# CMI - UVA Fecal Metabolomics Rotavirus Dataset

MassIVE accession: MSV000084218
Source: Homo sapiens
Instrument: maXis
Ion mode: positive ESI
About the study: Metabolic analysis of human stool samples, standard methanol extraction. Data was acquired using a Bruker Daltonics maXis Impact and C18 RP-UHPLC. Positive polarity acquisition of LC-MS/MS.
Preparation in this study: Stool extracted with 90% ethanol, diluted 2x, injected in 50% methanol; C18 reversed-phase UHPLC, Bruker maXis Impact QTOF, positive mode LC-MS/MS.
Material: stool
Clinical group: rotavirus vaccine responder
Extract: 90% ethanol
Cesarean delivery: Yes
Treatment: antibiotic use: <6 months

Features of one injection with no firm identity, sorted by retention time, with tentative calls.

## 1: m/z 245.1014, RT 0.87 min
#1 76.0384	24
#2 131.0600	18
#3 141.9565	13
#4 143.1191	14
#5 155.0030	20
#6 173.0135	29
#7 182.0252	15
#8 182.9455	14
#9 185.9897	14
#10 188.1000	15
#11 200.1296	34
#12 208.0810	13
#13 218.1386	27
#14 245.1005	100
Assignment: Small ions: 131.0600 C8H7N2+. No formula scored well. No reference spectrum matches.

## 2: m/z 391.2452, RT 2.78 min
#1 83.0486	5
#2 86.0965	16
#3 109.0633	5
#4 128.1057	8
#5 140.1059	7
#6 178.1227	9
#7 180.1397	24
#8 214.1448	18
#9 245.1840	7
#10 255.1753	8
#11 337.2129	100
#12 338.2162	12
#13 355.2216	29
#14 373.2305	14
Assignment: Precursor loses 3 H2O to 337.2129. Small ions: 86.0965 C5H12N+. No formula scored well. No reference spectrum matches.

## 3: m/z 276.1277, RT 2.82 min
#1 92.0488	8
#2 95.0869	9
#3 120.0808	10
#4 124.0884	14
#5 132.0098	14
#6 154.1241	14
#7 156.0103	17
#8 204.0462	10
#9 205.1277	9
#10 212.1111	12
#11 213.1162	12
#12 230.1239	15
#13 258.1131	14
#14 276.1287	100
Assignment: Best ion formula, uncertain: C12H22NO4S+. The call may need more than this one scan.

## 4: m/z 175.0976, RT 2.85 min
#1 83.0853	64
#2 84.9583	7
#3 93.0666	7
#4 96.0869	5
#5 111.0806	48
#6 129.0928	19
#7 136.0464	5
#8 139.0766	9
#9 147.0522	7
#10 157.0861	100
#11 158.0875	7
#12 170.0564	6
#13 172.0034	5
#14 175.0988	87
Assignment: Precursor loses H2O to 157.0861, CH2O2 to 129.0928, CH2O2 + H2O to 111.0806. Ranked ion formulas (unconfirmed): C8H15O4+ (38% of fragment height). If right, neutral C8H14O4, [M+H]+. Under C8H15O4+: fragments: 157.0861 C8H13O3+, 139.0766 C8H11O2+, 111.0806 C7H11O+, 83.0853 C6H11+. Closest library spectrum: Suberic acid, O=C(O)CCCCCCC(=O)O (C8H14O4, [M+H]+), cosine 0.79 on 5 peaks; too weak to name it.

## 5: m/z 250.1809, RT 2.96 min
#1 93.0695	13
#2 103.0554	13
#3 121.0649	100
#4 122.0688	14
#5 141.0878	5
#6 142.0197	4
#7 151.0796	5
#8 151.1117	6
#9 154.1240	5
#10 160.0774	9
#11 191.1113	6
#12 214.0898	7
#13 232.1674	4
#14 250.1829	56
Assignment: Ranked ion formulas (unconfirmed): C15H24NO2+ (32% of fragment height). If right, neutral C15H23NO2, [M+H]+. Under C15H24NO2+: fragments: 154.1240 C9H16NO+, 151.1117 C10H15O+, 121.0649 C8H9O+, 103.0554 C8H7+, 93.0695 C7H9+. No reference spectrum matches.

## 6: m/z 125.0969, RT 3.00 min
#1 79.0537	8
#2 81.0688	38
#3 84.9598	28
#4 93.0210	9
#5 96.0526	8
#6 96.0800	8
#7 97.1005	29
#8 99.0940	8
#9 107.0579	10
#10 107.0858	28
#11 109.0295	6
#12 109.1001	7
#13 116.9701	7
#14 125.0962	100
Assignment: C8H13O+; most likely C8H12O as [M+H]+. No structure assigned.

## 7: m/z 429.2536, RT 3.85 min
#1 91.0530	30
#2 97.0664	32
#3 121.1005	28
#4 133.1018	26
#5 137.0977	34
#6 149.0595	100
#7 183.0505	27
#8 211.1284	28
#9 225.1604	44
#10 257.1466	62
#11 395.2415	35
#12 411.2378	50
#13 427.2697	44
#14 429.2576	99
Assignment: Small ions: 133.1018 C10H13+. No formula scored well. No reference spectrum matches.

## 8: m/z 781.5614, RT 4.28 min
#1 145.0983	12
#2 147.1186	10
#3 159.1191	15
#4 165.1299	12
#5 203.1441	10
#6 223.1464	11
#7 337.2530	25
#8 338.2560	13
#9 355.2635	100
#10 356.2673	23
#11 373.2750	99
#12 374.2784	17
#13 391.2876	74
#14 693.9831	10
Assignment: Ion formula C48H77O8+; adduct and structure open. A better scan would help confirm this.
Peak formulas, by exact mass: 203.1441 C14H19O+; 337.2530 C24H33O+; 355.2635 C24H35O2+; 373.2750 C24H37O3+

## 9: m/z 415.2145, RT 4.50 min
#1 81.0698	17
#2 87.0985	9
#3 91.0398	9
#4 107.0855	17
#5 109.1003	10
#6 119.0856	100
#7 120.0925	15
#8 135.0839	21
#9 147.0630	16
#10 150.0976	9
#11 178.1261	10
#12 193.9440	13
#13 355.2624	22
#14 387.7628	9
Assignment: C24H31O6+; most likely C24H30O6 as [M+H]+. No structure assigned. A better scan would help confirm this.
Peak formulas, by exact mass: 81.0698 C6H9+; 91.0398 C3H7O3+; 107.0855 C8H11+; 119.0856 C9H11+

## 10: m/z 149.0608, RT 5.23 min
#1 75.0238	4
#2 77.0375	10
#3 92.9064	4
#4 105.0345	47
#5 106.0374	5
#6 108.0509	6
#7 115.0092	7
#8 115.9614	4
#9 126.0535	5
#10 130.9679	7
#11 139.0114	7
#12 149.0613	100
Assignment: Best ion formula, uncertain: C9H9O2+. Possibly formed in the source.
Peak formulas, by exact mass: 105.0345 C7H5O+ (C2H4O lost); 149.0613 C9H9O2+ precursor

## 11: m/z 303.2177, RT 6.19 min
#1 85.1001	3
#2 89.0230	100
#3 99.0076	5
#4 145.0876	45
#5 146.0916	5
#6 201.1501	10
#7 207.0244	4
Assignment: Best ion formula, uncertain: C16H31O5+. A better scan would help confirm this.
Peak formulas, by exact mass: 89.0230 C3H5O3+; 99.0076 C4H3O3+

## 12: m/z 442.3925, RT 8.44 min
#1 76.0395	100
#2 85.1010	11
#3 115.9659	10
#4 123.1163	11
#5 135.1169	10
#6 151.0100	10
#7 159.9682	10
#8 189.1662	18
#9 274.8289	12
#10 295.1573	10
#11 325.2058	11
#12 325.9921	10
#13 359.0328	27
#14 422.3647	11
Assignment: Small ions: 135.1169 C10H15+, 85.1010 C6H13+, 76.0395 C2H6NO2+. Ranked ion formulas (unconfirmed): C26H52NO4+ (27% of fragment height). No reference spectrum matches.

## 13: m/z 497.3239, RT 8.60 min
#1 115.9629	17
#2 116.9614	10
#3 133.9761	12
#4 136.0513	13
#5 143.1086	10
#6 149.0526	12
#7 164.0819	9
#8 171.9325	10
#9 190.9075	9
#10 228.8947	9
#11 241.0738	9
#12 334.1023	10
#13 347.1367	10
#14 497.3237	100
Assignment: Best ion formula, uncertain: C29H46NaO5+. This ion alone may not settle the call.
